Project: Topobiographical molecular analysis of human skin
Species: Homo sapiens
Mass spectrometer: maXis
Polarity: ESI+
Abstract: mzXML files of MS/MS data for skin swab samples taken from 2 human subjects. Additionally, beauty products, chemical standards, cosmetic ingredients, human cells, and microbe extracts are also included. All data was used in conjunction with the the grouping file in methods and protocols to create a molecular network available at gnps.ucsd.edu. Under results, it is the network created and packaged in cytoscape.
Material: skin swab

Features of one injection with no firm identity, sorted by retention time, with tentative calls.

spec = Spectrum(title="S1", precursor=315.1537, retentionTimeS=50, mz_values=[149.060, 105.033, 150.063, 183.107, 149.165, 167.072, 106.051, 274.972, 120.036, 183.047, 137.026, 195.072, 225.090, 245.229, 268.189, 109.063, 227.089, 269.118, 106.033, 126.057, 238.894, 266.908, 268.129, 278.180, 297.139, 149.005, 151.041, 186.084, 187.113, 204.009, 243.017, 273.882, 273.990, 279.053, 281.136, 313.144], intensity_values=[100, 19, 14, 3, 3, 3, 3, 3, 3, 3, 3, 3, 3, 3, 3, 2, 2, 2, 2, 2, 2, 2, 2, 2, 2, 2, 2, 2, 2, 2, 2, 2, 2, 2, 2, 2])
Tentative composition C17H24NaO4+. Estimated probability 0.54.
Annotated peaks: 149.060 C9H9O2+; 105.033 C7H5O+
Structure candidates for C17H24O4 [M+Na]+, most likely first: 2-octanoyloxyethyl benzoate, CCCCCCCC(=O)OCCOC(=O)c1ccccc1 (0.19); 2-(2-ethylhexanoyloxy)ethyl benzoate, CCCCC(CC)C(=O)OCCOC(=O)c1ccccc1 (0.05); none of these (0.76)

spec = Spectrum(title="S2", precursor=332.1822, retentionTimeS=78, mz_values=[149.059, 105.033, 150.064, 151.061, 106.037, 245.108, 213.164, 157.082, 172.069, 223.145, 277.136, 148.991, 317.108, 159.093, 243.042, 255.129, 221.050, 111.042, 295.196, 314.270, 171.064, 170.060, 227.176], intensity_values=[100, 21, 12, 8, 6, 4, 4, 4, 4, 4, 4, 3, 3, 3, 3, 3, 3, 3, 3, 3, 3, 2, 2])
Tentative composition C19H26NO4+. This scan alone may not settle the call. Estimated probability 0.74.
Annotated peaks: 149.059 C9H9O2+; 105.033 C7H5O+

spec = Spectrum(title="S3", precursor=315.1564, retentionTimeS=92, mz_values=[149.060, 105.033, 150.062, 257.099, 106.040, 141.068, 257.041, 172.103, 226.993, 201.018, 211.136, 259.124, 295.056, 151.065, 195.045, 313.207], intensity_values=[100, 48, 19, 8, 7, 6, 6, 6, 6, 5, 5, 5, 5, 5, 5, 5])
Tentative composition C19H23O4+. This scan alone may not settle the call. Estimated probability 0.66.
Annotated peaks: 149.060 C9H9O2+; 141.068 C11H9+; 105.033 C7H5O+
Structure candidates for C19H22O4 [M+H]+, most likely first: 2-(4-butoxyphenoxy)ethyl benzoate, CCCCOc1ccc(OCCOC(=O)c2ccccc2)cc1 (0.09); 2-[1-(4-ethylphenoxy)ethoxy]ethyl benzoate, CCc1ccc(OC(C)OCCOC(=O)c2ccccc2)cc1 (0.03); 2-[2-(1-phenylethoxy)ethoxy]ethyl benzoate, CC(OCCOCCOC(=O)c1ccccc1)c1ccccc1 (0.03); none of these (0.85)

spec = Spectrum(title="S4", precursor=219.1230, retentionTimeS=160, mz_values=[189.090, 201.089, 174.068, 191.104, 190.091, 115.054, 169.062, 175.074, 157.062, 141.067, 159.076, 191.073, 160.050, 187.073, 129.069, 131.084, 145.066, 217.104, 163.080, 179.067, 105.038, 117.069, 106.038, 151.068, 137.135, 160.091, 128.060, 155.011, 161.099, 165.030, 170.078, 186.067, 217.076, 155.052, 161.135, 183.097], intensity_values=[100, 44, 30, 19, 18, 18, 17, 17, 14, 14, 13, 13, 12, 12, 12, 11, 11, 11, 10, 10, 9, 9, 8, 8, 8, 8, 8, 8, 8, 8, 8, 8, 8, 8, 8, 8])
Tentative composition C10H19O5+. This scan alone may not settle the call. Much of the strong signal is not assigned to this ion.

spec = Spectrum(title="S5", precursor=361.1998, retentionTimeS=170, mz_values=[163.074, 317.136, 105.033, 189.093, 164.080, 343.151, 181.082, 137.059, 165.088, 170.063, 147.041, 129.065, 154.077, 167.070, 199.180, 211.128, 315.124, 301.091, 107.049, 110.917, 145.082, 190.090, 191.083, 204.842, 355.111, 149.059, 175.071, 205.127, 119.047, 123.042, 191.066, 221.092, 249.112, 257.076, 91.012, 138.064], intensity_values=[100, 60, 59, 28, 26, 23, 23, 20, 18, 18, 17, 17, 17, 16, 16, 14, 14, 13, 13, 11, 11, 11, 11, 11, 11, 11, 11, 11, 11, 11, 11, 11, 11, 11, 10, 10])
Tentative composition C21H29O5+.

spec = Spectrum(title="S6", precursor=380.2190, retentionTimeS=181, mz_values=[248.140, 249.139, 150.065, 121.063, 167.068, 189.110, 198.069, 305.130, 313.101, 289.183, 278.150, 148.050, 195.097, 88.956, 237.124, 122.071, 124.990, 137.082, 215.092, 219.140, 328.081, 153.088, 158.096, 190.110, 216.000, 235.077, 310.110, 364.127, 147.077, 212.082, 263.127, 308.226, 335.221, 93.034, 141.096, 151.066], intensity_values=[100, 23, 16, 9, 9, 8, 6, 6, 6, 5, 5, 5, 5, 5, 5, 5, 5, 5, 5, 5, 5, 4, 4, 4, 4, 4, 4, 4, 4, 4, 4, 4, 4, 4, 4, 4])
Tentative composition C19H30N3O5+. This scan alone may not settle the call. Estimated probability 0.79.
Annotated peaks: 278.150 C14H20N3O3+; 263.127 C15H19O4+; 249.139 C17H17N2+; 195.097 C6H15N2O5+; 158.096 C11H12N+; 150.065 C7H8N3O+; 148.050 C7H6N3O+; 147.077 C5H11N2O3+; 137.082 C5H13O4+; 122.071 C6H8N3+

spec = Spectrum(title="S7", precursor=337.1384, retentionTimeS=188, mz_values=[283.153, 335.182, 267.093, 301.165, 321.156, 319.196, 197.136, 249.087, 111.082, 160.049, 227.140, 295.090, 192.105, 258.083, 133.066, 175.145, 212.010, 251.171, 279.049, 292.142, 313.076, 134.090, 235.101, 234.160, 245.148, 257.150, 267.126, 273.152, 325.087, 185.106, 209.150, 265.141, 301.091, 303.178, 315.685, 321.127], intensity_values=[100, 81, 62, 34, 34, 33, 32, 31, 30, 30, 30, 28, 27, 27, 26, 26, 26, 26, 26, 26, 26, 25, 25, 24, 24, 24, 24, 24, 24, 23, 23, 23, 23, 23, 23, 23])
Tentative composition C19H22NaO4+. This ion alone may not settle the call.

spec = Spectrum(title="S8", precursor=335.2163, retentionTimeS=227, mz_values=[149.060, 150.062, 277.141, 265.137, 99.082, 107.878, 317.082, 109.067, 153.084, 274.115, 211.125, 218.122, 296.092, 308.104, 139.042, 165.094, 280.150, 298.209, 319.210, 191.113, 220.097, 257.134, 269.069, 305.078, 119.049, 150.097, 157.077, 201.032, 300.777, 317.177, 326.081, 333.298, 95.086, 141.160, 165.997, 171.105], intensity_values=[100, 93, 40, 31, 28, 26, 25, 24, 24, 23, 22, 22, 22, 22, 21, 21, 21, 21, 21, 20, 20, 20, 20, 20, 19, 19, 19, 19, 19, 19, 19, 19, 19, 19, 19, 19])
Tentative composition C18H32NaO4+. This ion alone may not settle the call.

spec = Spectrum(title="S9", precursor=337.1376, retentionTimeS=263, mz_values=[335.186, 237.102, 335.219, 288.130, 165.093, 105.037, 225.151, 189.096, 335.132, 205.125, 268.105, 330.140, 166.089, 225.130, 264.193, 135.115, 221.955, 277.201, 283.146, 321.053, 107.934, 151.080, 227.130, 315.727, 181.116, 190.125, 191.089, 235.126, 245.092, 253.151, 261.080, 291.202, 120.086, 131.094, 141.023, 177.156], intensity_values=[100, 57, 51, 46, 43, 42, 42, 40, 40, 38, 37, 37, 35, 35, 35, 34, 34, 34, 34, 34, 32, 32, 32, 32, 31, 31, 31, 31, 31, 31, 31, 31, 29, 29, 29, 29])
Tentative composition C19H22NaO4+. This ion alone may not settle the call.

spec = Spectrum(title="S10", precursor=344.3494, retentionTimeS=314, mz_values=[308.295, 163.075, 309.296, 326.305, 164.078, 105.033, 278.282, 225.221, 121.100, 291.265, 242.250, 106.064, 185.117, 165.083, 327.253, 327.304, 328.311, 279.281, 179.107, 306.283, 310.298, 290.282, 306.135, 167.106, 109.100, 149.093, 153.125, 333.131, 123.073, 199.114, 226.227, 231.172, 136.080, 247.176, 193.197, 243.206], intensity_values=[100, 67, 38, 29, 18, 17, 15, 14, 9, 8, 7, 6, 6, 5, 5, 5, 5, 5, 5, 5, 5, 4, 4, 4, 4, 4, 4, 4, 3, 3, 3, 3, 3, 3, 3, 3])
Tentative composition C21H46NO2+. This scan alone may not settle the call. Much of the strong signal is not assigned to this ion.

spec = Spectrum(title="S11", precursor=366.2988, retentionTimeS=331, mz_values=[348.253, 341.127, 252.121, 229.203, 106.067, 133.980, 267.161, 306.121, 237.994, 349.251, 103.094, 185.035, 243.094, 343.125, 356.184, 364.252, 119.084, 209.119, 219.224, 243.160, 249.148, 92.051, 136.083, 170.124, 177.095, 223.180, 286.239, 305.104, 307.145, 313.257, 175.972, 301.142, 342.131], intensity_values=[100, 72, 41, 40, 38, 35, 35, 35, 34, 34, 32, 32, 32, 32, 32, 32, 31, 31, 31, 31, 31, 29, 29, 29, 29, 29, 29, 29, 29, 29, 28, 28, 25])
Tentative composition C22H40NO3+. This spectrum alone may not be enough to confirm it.

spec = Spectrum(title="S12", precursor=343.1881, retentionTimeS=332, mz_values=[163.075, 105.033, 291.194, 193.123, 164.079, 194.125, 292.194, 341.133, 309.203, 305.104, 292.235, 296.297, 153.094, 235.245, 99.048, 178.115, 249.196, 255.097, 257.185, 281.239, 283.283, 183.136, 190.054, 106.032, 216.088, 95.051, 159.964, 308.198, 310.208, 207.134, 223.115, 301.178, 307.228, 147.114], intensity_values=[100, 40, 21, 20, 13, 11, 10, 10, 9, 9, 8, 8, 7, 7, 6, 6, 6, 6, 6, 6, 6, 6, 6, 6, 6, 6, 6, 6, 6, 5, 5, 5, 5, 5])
Tentative composition C21H27O4+. This scan alone may not settle the call. Estimated probability 0.68.
Annotated peaks: 301.178 C19H25O3+ (C2H2O lost); 255.097 C16H15O3+ (C5H12O lost); 193.123 C12H17O2+; 183.136 C11H19O2+; 163.075 C10H11O2+; 147.114 C11H15+; 105.033 C7H5O+

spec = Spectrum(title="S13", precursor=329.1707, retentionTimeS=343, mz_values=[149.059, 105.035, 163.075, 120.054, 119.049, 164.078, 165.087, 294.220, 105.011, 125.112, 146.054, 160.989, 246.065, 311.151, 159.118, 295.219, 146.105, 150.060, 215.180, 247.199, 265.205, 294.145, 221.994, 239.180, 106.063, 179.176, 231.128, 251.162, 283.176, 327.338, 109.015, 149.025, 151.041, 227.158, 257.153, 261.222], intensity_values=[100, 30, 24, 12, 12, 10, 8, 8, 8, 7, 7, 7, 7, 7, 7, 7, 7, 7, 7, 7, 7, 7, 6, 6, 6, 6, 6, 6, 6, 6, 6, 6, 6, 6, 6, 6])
Tentative composition C20H25O4+. This scan alone may not settle the call. Estimated probability 0.90.
Annotated peaks: 257.153 C17H21O2+ (C3H4O2 lost); 239.180 C18H23+ (C2H2O4 lost); 215.180 C16H23+; 163.075 C10H11O2+; 159.118 C12H15+; 149.059 C9H9O2+; 119.049 C8H7O+

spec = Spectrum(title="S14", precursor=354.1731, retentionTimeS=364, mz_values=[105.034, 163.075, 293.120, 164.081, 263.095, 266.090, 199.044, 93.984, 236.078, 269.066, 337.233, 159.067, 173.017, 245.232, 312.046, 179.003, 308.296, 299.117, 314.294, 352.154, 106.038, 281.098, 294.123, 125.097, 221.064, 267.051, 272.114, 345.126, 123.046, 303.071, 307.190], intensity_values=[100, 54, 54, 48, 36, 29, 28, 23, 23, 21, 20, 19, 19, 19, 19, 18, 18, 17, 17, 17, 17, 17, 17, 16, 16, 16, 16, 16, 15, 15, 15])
Tentative composition C21H24NO4+. This scan alone may not settle the call.

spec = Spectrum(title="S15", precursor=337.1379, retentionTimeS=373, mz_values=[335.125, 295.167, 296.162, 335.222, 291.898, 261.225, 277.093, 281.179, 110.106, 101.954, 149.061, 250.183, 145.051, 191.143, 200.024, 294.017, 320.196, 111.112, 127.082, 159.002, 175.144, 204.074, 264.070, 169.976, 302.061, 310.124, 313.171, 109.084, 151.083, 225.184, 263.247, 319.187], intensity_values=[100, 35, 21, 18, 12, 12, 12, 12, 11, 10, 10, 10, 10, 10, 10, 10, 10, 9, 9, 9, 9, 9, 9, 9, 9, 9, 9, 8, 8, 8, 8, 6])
Tentative composition C19H22NaO4+. This ion alone may not settle the call.
